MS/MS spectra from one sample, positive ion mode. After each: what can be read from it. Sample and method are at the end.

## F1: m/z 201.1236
60.0451 = 37 [C2H6NO+];
69.0706 = 5 [C5H9+];
70.0296 = 3;
85.0402 = 6 [C3H5N2O+];
86.0970 = 100 [C5H12N+];
87.0559 = 9 [C3H7N2O+];
102.9483 = 2;
105.0662 = 3;
114.0917 = 7 [C6H12NO+];
126.0915 = 3;
127.0502 = 4;
128.1073 = 19 [C7H14NO+];
141.1025 = 4;
153.1027 = 3;
155.1179 = 4;
155.9749 = 10;
156.1022 = 8 [C8H14NO2+];
156.9834 = 2;
173.1287 = 36 [C8H17N2O2+];
177.9565 = 9;
183.1130 = 8 [C9H15N2O2+];
201.1234 = 29 [precursor]
Interpretation: Likely formula C9H16N2O3 ([M+H]+, ion C9H17N2O3+). Class: Carboxylic acids and derivatives. tR 50 s.
Ranked candidates: CC(C)CC1N=C(O)C(CO)N=C1O as [M+H]+, p=30%; Cyclo-(Ile-Ser), CCC(C)C1NC(=O)C(CO)NC1=O as [M+H]+, p=14%; Serylleucine, CC(C)CC(NC(=O)C(N)CO)C(=O)O as [M+H-H2O]+, p=5%; other, p=51%

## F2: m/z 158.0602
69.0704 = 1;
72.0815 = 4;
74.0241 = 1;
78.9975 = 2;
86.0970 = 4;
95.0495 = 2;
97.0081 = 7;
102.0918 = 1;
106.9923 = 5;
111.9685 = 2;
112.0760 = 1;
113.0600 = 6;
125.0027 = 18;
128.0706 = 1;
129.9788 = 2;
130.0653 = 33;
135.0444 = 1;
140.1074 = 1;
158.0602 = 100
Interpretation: Tentatively Indole-3-acetic acid, O=C(O)Cc1c[nH]c2ccccc12 (C10H9NO2, [M+H-H2O]+). tR 63 s.

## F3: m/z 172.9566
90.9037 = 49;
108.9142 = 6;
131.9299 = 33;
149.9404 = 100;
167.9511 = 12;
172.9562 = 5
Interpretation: Reads as inorganic or metal-containing ion. tR 60 s.

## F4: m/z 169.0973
70.0658 = 77 [C4H8N+];
72.0450 = 8 [C3H6NO+];
96.0812 = 3 [C6H10N+];
98.0605 = 26 [C5H8NO+];
109.0764 = 3 [C6H9N2+];
113.1076 = 3;
121.0763 = 4 [C7H9N2+];
125.0712 = 3 [C6H9N2O+];
141.1023 = 9 [C7H13N2O+];
151.0867 = 17 [C8H11N2O+];
169.0972 = 100 [precursor]
Interpretation: [M+H]+ of C8H12N2O2; a weak lead is Cyclo(-Ala-Pro), CC1N=C(O)C2CCCN2C1=O or something close to it. Class: Carboxylic acids and derivatives. tR 35 s.
Ranked candidates for C8H12N2O2 [M+H]+: Cyclo(-Ala-Pro), CC1N=C(O)C2CCCN2C1=O, p=41%; other, p=59%

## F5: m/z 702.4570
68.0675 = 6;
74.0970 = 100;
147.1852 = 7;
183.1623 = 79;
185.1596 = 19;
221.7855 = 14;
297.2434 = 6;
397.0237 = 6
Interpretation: By mass alone: 74.0970 C4H12N+. Tentative formulas, best first: C40H64NO9+ (score 0.10, explains 58%). tR 63 s.

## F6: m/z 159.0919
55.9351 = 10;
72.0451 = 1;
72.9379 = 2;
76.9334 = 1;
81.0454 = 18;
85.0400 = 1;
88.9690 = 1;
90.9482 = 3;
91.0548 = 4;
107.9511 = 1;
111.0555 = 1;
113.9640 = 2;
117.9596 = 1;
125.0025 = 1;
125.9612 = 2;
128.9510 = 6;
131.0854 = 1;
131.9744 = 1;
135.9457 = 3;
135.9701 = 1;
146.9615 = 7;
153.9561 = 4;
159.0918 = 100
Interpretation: Tentative composition C10H11N2+. tR 51 s.

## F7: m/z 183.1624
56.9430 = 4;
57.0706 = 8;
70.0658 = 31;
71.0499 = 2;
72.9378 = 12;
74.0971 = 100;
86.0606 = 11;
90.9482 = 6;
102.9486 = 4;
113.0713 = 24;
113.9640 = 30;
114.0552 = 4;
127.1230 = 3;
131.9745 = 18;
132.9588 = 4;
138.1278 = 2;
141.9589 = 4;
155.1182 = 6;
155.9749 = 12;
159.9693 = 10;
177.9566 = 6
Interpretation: No confident match or formula. tR 58 s.

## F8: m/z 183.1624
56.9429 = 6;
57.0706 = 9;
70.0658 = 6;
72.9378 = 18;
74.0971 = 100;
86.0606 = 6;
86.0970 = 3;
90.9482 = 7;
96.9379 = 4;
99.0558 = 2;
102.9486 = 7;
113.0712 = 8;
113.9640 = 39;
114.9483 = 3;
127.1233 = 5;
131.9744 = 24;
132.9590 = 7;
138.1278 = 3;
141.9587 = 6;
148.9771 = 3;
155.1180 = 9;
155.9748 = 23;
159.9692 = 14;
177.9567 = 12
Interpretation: Not annotated. tR 40 s.

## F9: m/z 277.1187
70.0658 = 100 [C4H8N+];
107.0496 = 22 [C7H7O+];
115.0869 = 4 [C5H11N2O+];
125.0712 = 13 [C6H9N2O+];
136.0758 = 4 [C8H10NO+];
231.1130 = 5 [C13H15N2O2+];
232.0970 = 5 [C13H14NO3+];
259.1080 = 4 [C14H15N2O3+];
277.1176 = 2 [precursor]
Interpretation: Likely formula C14H16N2O4 ([M+H]+, ion C14H17N2O4+). Class: Carboxylic acids and derivatives. tR 49 s.

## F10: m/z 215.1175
57.0705 = 2;
70.0656 = 4;
74.0603 = 3;
74.0969 = 3;
86.0969 = 7;
113.0709 = 4 [C5H9N2O+];
130.0652 = 3;
141.1026 = 5;
160.1123 = 6 [C11H14N+];
169.1338 = 9;
170.0967 = 10 [C12H12N+];
172.0759 = 2;
187.1231 = 100 [C12H15N2+];
197.1071 = 7 [C13H13N2+];
197.1282 = 15;
215.1177 = 81 [precursor]
Interpretation: Ion formula C13H15N2O+; adduct and structure open. This scan alone may not settle the call. tR 66 s.

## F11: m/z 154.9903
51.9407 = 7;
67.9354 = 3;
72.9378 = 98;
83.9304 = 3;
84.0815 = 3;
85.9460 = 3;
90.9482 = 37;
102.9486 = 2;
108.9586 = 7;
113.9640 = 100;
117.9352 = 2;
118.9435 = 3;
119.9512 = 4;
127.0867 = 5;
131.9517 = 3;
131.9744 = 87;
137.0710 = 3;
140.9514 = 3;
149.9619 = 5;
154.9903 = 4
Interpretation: Reads as inorganic or metal-containing ion. tR 59 s.

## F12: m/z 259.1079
70.0658 = 70 [C4H8N+];
86.0606 = 19 [C4H8NO+];
97.0765 = 5 [C5H9N2+];
107.0494 = 10 [C7H7O+];
125.0712 = 19 [C6H9N2O+];
134.0602 = 17 [C8H8NO+];
137.0708 = 6 [C7H9N2O+];
146.0601 = 100 [C9H8NO+];
153.0658 = 3;
162.0551 = 20 [C9H8NO2+];
186.0918 = 3;
188.1068 = 2;
202.0860 = 2;
213.1021 = 22 [C13H13N2O+];
231.1128 = 48 [C13H15N2O2+];
241.0972 = 39 [C14H13N2O2+];
259.1075 = 38 [precursor]
Interpretation: Likely formula C14H14N2O3 ([M+H]+, ion C14H15N2O3+). tR 42 s.
Ranked candidates for C14H14N2O3 [M+H]+: O=C1NC(=Cc2ccc(O)cc2)C(=O)N2CCCC12 (in silico), p=13%; O=C1C(=Cc2ccccc2)NC(=O)C2(O)CCCN12, p=3%; other, p=84%

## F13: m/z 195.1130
70.0658 = 63 [C4H8N+];
98.0605 = 21 [C5H8NO+];
110.0968 = 2;
112.1125 = 2;
139.1231 = 22 [C8H15N2+];
149.1076 = 3 [C9H13N2+];
152.0581 = 2;
167.1180 = 9 [C9H15N2O+];
195.1129 = 100 [precursor]
Interpretation: [M+H]+ of C10H14N2O2; a weak lead is O=C1C2CCCN2C(=O)C2CCCN12 or something close to it. tR 62 s.
Ranked candidates for C10H14N2O2 [M+H]+: O=C1C2CCCN2C(=O)C2CCCN12, p=44%; other, p=56%

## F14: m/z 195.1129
70.0658 = 68 [C4H8N+];
98.0605 = 21 [C5H8NO+];
167.1180 = 3;
195.1129 = 100 [precursor]
Interpretation: Likely O=C1C2CCCN2C(=O)C2CCCN12 or a close isomer (C10H14N2O2, [M+H]+). tR 57 s.
Ranked candidates for C10H14N2O2 [M+H]+: O=C1C2CCCN2C(=O)C2CCCN12, p=75%; other, p=25%

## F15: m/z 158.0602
72.0815 = 3;
78.9976 = 3;
97.0081 = 7;
106.9923 = 6;
113.0601 = 4;
125.0028 = 22;
130.0653 = 100 [C9H8N+];
131.0689 = 2;
158.0603 = 49 [precursor]
Interpretation: Tentatively Indole-3-acetic acid, O=C(O)Cc1c[nH]c2ccccc12 (C10H9NO2, [M+H-H2O]+). tR 55 s.
Ranked candidates for C10H9NO2 [M+H-H2O]+: Indole-3-acetic acid, O=C(O)Cc1c[nH]c2ccccc12, p=51%; other, p=49%

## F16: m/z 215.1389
55.0546 = 4 [C4H7+];
68.0498 = 2;
70.0658 = 14 [C4H8N+];
72.0814 = 61 [C4H10N+];
73.0847 = 6;
116.0709 = 71 [C5H10NO2+];
127.0868 = 7 [C6H11N2O+];
130.0644 = 4 [C9H8N+];
160.1122 = 8;
170.0963 = 7;
187.1231 = 100;
197.0923 = 6
Interpretation: Likely formula C10H18N2O3 ([M+H]+, ion C10H19N2O3+). Class: Carboxylic acids and derivatives. tR 37 s.

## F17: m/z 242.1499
69.0704 = 2;
84.0449 = 42 [C4H6NO+];
86.0970 = 100 [C5H12N+];
129.0660 = 8 [C5H9N2O2+];
131.1182 = 3;
141.0660 = 7 [C6H9N2O2+];
197.1286 = 65 [C10H17N2O2+];
225.0664 = 3;
225.1229 = 5 [C11H17N2O3+]
Interpretation: [M+H]+ of C11H19N3O3; a weak lead is CC(C)CC1NC(=O)C(CCC(N)=O)NC1=O or something close to it. Class: Carboxylic acids and derivatives. tR 64 s.
Ranked candidates for C11H19N3O3 [M+H]+: CC(C)CC1NC(=O)C(CCC(N)=O)NC1=O, p=63%; other, p=37%

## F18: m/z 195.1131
70.0658 = 66 [C4H8N+];
98.0605 = 22 [C5H8NO+];
195.1130 = 100 [precursor]
Interpretation: [M+H]+ of C10H14N2O2; a weak lead is O=C1C2CCCN2C(=O)C2CCCN12 or something close to it. tR 52 s.
Ranked candidates for C10H14N2O2 [M+H]+: O=C1C2CCCN2C(=O)C2CCCN12, p=65%; other, p=35%

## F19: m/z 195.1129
70.0658 = 72 [C4H8N+];
98.0605 = 25 [C5H8NO+];
195.1128 = 100 [precursor]
Interpretation: [M+H]+ of C10H14N2O2; a weak lead is O=C1C2CCCN2C(=O)C2CCCN12 or something close to it. tR 47 s.
Ranked candidates for C10H14N2O2 [M+H]+: O=C1C2CCCN2C(=O)C2CCCN12, p=65%; other, p=35%

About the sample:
Source: Bacillus subtilis
Treatment: sulfadimethoxine
Study: ChemProp2-Xenobiotic Metabolism
